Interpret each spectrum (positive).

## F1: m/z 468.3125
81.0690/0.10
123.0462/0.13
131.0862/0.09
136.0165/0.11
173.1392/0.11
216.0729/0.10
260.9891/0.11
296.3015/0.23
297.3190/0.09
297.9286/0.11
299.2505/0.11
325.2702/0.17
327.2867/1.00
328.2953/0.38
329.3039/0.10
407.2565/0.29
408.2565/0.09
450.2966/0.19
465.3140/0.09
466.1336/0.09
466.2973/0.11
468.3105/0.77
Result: Ion formula probably C22H47NO7P+. A better scan would help confirm this. Eluted at 6.2 min.

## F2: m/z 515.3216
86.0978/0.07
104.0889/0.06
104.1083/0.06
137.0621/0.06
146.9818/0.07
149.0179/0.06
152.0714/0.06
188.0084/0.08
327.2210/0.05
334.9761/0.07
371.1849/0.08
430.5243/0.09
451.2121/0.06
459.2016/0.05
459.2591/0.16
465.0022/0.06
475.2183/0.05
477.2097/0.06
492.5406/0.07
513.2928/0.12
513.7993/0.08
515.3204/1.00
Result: Neutral losses: C4H8 to 459.2591. Fragments with one fitting formula: 152.0714 C8H10NO2+, 104.1083 C5H14NO+. Possible markers: 104.1083 (choline). Eluted at 6.2 min.

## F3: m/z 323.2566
83.0866/0.01 "C6H11+"
85.1010/0.01 "C6H13+"
97.0647/0.01 "C6H9O+"
109.1014/0.01 "C8H13+"
111.1173/0.01 "C8H15+"
121.1021/0.01 "C9H13+"
135.1175/0.01 "C10H15+"
149.1319/0.01 "C11H17+"
153.1279/0.01 "C10H17O+"
163.1476/0.01 "C12H19+"
167.1404/0.01 "C9H20NaO+"
181.1578/0.01
185.1561/0.01
199.1691/0.01 "C12H23O2+"
227.2010/0.01 "C14H27O2+ loss of C4H9NaO"
247.2440/0.03 "C18H31+ loss of H5NaO3"
248.2426/0.01
265.2537/0.06 "C18H33O+ loss of H3NaO2"
266.2573/0.01
283.2634/0.10 "C18H35O2+ loss of HNaO"
284.2675/0.01
323.2563/1.00 "C18H36NaO3+ precursor"
Result: Ion formula probably C18H36NaO3+. Estimated probability 0.85. Eluted at 6.3 min.

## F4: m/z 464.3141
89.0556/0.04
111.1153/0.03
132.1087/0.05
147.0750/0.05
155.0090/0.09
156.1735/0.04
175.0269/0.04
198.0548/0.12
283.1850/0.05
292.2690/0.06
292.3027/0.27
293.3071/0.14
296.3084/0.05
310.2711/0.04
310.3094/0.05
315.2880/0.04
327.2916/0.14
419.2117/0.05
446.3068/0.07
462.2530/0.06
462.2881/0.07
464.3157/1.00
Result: Ion formula C23H47NO6P+; adduct and structure open. A better scan would help confirm this. Eluted at 6.4 min.

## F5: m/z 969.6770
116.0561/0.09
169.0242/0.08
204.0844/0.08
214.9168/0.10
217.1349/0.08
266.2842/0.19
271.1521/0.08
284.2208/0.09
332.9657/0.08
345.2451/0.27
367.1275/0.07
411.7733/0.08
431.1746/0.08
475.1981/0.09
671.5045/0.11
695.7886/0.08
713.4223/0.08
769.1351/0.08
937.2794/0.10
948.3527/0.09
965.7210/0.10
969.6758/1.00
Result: Ion formula probably C48H98NaO17+. This ion alone may not settle the call. Eluted at 6.4 min.

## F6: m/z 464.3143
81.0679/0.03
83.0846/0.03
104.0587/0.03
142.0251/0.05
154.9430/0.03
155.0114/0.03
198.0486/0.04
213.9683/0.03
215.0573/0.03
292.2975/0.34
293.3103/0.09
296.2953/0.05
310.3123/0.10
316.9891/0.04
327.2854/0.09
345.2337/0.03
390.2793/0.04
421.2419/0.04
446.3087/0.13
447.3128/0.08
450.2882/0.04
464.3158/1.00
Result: Ion formula C23H47NO6P+; adduct and structure open. A better scan would help confirm this. Eluted at 6.4 min.

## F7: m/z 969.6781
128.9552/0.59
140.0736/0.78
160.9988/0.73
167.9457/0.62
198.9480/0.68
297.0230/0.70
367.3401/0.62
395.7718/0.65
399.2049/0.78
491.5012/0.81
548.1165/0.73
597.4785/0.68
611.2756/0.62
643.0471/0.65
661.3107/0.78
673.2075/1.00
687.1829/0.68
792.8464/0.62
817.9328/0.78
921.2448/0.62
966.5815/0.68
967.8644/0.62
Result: Ion formula probably C48H98NaO17+. This ion alone may not settle the call. Eluted at 6.4 min.

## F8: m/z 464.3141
133.0856/0.04
134.9962/0.03
136.9324/0.03
140.0679/0.03
155.0133/0.09
177.1281/0.03 "C12H17O+"
249.2571/0.03 "C18H33+"
292.2992/0.39 "C20H38N+"
293.3067/0.08
306.2825/0.03
310.3123/0.15 "C20H40NO+"
312.3315/0.03
327.2875/0.17 "C20H39O3+"
330.6975/0.04
390.2752/0.07 "C20H41NO4P+ loss of C3H6O2"
405.1814/0.03
419.2155/0.03
445.2704/0.03
446.3006/0.07 "C23H45NO5P+ loss of H2O"
447.4334/0.03
462.2944/0.03
464.3141/1.00 "C23H47NO6P+ precursor"
Result: Ion C23H47NO6P+, likely [M+H]+ of C23H46NO6P; structure open. Estimated probability 0.91. Eluted at 6.4 min.

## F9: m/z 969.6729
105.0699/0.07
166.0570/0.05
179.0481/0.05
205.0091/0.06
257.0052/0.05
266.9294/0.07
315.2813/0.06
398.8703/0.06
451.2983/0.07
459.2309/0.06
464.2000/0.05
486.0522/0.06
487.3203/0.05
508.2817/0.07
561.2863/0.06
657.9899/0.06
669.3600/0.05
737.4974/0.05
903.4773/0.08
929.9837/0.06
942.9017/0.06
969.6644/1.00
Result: Ion formula C48H98NaO17+; adduct and structure open. This ion alone may not settle the call. Eluted at 6.4 min.

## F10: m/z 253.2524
79.0559/0.09
83.0847/0.07 "C6H11+"
85.0619/0.07
95.0844/0.07 "C7H11+"
97.1034/0.06
101.0557/0.06
107.0850/0.08 "C8H11+"
109.1021/0.09 "C8H13+"
111.1160/0.08 "C8H15+"
137.1270/0.06
141.1273/1.00 "C9H17O+"
142.1298/0.07
149.1365/0.06
151.1589/0.11
169.0867/0.09
171.1736/0.10 "C11H23O+ loss of C6H10"
179.1043/0.07
183.0671/0.14
229.9990/0.08
235.2467/0.20
249.0918/0.07
253.2537/0.76 "C17H33O+ precursor"
Result: Ion formula probably C17H33O+. Estimated probability 0.84. Eluted at 6.5 min.
Structure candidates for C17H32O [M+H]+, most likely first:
  4-(4-pentylcyclohexyl)cyclohexan-1-ol, CCCCCC1CCC(C2CCC(O)CC2)CC1 13%
  9-Cycloheptadecen-1-ol, OC1CCCCCCCC=CCCCCCCC1 7%
  CCCC(C)=CC(C)C(=O)CCC(C)CC(C)C (in silico) 3%
  something else 77%

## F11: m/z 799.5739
127.0769/0.07
193.1119/0.07
213.1617/0.11
227.1403/0.07
227.1751/0.12
239.1808/0.07 "C18H23+"
355.2650/1.00 "C24H35O2+"
356.2668/0.32
373.2742/0.15 "C24H37O3+"
498.2646/0.10
537.5319/0.09
538.5221/0.29
674.8494/0.07
727.5219/0.07
728.5508/0.11
745.5380/0.17 "C48H73O6+ loss of 3 H2O"
763.5647/0.07
764.5186/0.07
764.5756/0.08
781.5395/0.09
795.5999/0.08
796.5634/0.15
Result: Ion formula probably C48H79O9+. A better scan would help confirm this. Estimated probability 0.73. Eluted at 6.5 min.
Structure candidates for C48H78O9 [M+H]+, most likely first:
  CC(CCC(=O)OC1CCC2(C)C(C1)CC(O)C1C2CC(O)C2(C)C(C(C)CCC(=O)O)CCC12)C1CCC2C3C(O)CC4CC(O)CCC4(C)C3CC(O)C12C 27%
  CC(CCC(=O)OC(=O)CCC(C)C1CCC2C3C(O)CC4CC(O)CCC4(C)C3CC(O)C12C)C1CCC2C3C(O)CC4CC(O)CCC4(C)C3CC(O)C12C 5%
  something else 68%

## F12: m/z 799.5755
167.1037/0.09
171.1157/0.08 "C13H15+"
184.0763/0.08
194.1186/0.07
319.2446/0.11 "C24H31+"
355.2628/1.00 "C24H35O2+"
356.2623/0.41
373.2718/0.13 "C24H37O3+"
374.2690/0.11
462.2031/0.07
465.2063/0.07
536.5290/0.08
727.5149/0.12 "C44H71O8+ loss of C4H8O"
745.5390/0.21 "C48H73O6+ loss of 3 H2O"
746.5549/0.09
747.5474/0.08
763.5453/0.09 "C48H75O7+ loss of 2 H2O"
764.5571/0.16
782.5678/0.07
783.5627/0.07
795.5401/0.07
796.5467/0.07
Result: Ion C48H79O9+, likely [M+H]+ of C48H78O9; structure open. Estimated probability 0.75. Eluted at 6.6 min.
Structure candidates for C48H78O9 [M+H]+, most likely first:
  CC(CCC(=O)OC1CCC2(C)C(C1)CC(O)C1C2CC(O)C2(C)C(C(C)CCC(=O)O)CCC12)C1CCC2C3C(O)CC4CC(O)CCC4(C)C3CC(O)C12C 21%
  something else 79%

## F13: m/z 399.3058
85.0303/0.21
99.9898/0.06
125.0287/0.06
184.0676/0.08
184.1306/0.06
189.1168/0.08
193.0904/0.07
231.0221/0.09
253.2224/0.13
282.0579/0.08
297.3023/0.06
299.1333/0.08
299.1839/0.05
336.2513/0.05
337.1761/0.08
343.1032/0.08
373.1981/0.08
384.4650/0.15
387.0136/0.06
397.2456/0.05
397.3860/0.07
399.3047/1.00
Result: Ion formula probably C21H44NaO5+. This ion alone may not settle the call. Eluted at 6.6 min.

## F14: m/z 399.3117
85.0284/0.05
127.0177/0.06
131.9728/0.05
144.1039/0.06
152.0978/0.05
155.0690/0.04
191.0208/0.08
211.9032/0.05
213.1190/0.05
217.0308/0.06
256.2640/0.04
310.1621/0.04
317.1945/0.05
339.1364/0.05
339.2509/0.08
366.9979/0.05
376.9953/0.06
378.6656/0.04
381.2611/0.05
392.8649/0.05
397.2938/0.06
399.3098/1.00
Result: Ion formula probably C21H44NaO5+. This ion alone may not settle the call. Eluted at 6.6 min.

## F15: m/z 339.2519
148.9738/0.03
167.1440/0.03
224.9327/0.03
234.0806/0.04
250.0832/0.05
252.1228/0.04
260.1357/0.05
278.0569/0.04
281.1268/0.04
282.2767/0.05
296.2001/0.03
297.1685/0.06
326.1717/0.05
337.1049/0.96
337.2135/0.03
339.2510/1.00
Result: Ion formula probably C20H35O4+. A better scan would help confirm this. Eluted at 6.6 min.

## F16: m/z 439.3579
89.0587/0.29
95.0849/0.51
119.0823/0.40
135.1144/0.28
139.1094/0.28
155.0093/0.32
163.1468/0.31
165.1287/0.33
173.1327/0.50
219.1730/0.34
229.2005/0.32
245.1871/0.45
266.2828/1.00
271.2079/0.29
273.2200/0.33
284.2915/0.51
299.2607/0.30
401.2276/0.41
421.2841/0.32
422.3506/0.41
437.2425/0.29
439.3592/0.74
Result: Ion formula probably C30H47O2+. Much of the strong signal is not assigned to this ion. Eluted at 6.6 min.

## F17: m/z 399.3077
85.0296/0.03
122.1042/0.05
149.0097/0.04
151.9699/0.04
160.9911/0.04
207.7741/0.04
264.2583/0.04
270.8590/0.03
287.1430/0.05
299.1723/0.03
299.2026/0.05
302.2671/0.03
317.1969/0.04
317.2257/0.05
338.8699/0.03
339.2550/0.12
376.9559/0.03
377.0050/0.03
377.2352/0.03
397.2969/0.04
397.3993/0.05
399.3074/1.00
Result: Ion formula probably C21H44NaO5+. This ion alone may not settle the call. Eluted at 6.6 min.

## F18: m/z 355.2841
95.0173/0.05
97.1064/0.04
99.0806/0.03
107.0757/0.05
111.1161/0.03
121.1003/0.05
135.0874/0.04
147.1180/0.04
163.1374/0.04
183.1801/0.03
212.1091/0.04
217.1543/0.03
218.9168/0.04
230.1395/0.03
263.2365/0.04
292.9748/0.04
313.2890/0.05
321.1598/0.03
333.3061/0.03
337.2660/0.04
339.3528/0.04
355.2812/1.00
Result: Ion formula C21H39O4+; adduct and structure open. A better scan would help confirm this. Eluted at 6.6 min.

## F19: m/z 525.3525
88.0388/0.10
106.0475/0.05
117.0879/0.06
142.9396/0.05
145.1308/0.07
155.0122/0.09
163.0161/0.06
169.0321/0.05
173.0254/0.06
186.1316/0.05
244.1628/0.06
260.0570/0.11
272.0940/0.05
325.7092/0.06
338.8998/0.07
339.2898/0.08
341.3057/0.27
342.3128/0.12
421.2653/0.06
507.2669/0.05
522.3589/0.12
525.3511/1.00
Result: Fragments with one fitting formula: 88.0388 C3H6NO2+. Eluted at 6.7 min.

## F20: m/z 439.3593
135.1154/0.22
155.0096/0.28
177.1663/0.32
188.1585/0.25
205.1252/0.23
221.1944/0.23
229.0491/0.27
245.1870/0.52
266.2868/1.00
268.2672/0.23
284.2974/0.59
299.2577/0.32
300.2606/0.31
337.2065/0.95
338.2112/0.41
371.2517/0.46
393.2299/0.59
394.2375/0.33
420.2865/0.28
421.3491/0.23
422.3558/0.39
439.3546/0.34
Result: Ion formula C30H47O2+; adduct and structure open. A better scan would help confirm this. Much of the strong signal is not assigned to this ion. Eluted at 6.7 min.

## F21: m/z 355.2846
81.0704/0.07 "C6H9+"
107.0843/0.08 "C8H11+"
109.1002/0.13 "C8H13+"
118.0758/0.11
121.1025/0.14 "C9H13+"
123.1160/0.16 "C9H15+"
133.1030/0.15
135.1194/0.08
137.1294/0.09
151.1499/0.16
163.1508/0.12
189.1542/0.09
245.1876/0.08
245.2265/0.32 "C18H29+"
263.2377/0.88 "C18H31O+ loss of C3H8O3"
264.2437/0.11
331.2688/0.10
331.3009/0.17
337.2781/0.39
338.2784/0.13
339.3446/0.09
355.2846/1.00 "C21H39O4+ precursor"
Result: Tentatively the lipid MG 18:2 (C21H38O4, [M+H]+). Estimated probability 0.56. Eluted at 6.7 min.

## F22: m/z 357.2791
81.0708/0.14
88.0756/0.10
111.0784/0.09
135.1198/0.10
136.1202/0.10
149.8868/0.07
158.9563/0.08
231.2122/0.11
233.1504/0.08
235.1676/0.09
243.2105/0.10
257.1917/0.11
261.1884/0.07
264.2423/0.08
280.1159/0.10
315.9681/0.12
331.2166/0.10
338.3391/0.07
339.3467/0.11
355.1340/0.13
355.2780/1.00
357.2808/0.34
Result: Ion formula probably C24H37O2+. A better scan would help confirm this. Much of the strong signal is not assigned to this ion. Eluted at 6.7 min.

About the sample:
Species: Homo sapiens
MS platform: impact
Study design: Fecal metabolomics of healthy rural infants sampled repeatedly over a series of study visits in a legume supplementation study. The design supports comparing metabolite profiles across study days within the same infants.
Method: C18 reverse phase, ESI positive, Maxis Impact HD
Extract: ethanol-water (9:1)
Material: feces
Time: day 6
Clinical group: healthy
Data set: Malawi Legume Study
MassIVE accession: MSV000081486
